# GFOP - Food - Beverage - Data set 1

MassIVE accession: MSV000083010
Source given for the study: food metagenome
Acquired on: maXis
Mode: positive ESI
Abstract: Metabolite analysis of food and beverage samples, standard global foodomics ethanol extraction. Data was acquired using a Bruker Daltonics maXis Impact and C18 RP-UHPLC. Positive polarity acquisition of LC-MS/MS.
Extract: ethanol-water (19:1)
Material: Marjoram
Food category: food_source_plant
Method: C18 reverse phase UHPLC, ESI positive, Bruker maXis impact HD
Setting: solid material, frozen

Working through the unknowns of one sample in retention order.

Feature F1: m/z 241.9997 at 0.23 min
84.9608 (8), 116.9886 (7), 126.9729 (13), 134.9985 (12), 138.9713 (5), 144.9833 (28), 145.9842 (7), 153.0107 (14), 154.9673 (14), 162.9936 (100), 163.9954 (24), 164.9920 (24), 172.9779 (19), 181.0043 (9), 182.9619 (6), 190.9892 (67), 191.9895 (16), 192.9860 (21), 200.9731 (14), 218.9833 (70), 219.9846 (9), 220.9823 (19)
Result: Likely inorganic or metal-containing ion. Estimated probability 0.80.

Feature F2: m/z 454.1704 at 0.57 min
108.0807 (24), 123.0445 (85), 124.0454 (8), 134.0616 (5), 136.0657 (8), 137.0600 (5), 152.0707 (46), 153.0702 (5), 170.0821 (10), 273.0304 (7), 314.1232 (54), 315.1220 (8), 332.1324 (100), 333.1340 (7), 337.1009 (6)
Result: Ion formula probably C21H28NO10+. Another ion of the same compound would help confirm this. Estimated probability 0.54.

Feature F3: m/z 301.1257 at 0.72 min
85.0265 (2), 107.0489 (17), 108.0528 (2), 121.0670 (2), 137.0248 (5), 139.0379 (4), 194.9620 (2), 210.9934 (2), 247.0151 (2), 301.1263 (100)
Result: Tentative formulas, best first: C18H21O2S+ 0.11.

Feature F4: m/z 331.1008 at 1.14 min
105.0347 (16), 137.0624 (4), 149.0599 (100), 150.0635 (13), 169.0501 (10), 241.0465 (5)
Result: Ion C12H20NaO9+, likely [M+Na]+ of C12H20O9; structure open. A better scan would help confirm this. Estimated probability 0.84.
Chance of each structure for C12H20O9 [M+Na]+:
  CC(C)OC1OC(COC(=O)CC(=O)O)C(O)C(O)C1O (in silico), p=11%
  CCCOC1OC(COC(=O)CC(=O)O)C(O)C(O)C1O (in silico), p=5%
  something else, p=84%

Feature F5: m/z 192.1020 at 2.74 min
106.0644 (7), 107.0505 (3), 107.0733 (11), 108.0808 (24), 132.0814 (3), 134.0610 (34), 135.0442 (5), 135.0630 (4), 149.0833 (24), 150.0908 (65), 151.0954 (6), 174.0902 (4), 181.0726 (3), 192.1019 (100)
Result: Composition C11H14NO2+; not identified further. Class: Pyridines and derivatives. A better scan would help confirm this. Estimated probability 0.98.

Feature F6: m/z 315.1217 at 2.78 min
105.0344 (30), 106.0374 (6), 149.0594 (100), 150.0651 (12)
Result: Tentatively Diethylene glycol dibenzoate, O=C(OCCOCCOC(=O)c1ccccc1)c1ccccc1 (C18H18O5, [M+H]+). Estimated probability 0.69.
Chance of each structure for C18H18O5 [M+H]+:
  Diethylene glycol dibenzoate, O=C(OCCOCCOC(=O)c1ccccc1)c1ccccc1, p=69%
  something else, p=31%

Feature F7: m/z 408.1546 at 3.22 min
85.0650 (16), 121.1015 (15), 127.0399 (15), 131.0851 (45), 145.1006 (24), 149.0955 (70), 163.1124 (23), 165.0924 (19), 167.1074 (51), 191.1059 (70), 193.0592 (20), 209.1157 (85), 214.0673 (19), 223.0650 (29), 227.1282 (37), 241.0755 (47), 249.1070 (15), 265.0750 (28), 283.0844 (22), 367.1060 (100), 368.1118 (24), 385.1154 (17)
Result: Small ions: 167.1074 C10H15O2+, 163.1124 C11H15O+, 121.1015 C9H13+, 85.0650 C5H9O+.

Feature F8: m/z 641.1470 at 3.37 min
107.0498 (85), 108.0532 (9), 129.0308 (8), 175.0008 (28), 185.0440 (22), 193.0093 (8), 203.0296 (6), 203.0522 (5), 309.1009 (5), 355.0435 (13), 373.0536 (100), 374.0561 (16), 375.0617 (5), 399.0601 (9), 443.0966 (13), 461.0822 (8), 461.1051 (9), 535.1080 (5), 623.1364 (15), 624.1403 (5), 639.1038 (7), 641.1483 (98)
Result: Losses from the precursor: H2O to 623.1364. Small ions: 107.0498 C7H7O+.
